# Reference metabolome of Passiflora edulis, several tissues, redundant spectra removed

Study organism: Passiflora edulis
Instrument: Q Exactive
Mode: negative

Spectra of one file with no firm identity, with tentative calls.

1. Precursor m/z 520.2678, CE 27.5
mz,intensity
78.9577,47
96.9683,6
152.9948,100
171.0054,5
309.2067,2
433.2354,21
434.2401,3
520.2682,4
Tentative composition C24H43NO9P-. The call may need more than this one scan.

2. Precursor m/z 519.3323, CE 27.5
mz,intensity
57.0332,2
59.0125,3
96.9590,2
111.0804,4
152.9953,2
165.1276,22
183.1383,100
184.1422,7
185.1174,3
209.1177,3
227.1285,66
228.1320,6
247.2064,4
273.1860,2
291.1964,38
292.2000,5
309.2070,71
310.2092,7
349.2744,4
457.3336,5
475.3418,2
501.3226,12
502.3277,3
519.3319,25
Ion formula C30H47O7-; adduct and structure open. Estimated probability 0.97.

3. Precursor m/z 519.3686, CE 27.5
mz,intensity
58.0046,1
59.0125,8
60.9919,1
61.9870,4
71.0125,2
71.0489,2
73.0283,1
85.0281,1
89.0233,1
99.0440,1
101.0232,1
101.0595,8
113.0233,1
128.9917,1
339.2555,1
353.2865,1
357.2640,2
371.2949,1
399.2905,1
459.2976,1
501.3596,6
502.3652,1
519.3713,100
Tentative composition C31H51O6-.

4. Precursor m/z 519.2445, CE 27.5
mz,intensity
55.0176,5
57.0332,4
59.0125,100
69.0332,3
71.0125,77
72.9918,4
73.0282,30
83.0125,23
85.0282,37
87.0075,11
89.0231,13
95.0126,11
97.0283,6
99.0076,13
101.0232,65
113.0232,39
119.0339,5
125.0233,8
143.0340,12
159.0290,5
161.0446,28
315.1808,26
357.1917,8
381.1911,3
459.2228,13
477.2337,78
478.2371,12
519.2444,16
Tentative composition C24H39O12-. The call may need more than this one scan.

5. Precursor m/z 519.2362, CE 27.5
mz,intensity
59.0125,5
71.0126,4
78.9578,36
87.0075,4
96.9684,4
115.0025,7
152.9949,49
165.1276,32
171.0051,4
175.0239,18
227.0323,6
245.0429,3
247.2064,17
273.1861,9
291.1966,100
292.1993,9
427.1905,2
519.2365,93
Tentative composition C24H40O10P-.

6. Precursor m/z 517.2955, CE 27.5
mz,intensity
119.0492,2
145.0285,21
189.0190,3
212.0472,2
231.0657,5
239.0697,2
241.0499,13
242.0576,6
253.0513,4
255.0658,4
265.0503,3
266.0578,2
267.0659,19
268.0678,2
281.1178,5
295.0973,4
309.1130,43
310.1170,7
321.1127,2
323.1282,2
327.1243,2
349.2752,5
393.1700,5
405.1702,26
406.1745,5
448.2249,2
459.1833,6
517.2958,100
C33H41O5-; most likely C33H42O5 as [M-H]-. No structure assigned.

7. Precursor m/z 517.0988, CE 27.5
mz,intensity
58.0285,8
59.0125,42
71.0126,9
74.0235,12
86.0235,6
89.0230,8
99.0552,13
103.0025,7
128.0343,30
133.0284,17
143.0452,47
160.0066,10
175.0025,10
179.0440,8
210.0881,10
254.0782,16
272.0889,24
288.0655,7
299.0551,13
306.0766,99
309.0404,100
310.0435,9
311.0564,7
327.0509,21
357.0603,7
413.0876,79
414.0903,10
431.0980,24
Tentative composition C17H21N6O11S-. Estimated probability 0.58.
Ranked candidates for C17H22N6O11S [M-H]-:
  NC(CCC(=O)NC(CSCc1c([N+](=O)[O-])cc(NO)cc1[N+](=O)[O-])C(=O)NCC(=O)O)C(=O)O, p=38%
  not listed, p=62%

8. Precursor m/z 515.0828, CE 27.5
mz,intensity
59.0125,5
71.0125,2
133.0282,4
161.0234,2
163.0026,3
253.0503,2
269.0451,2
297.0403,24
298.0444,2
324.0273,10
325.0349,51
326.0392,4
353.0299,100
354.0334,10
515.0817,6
C24H19O13-; most likely C24H20O13 as [M-H]-. No structure assigned.
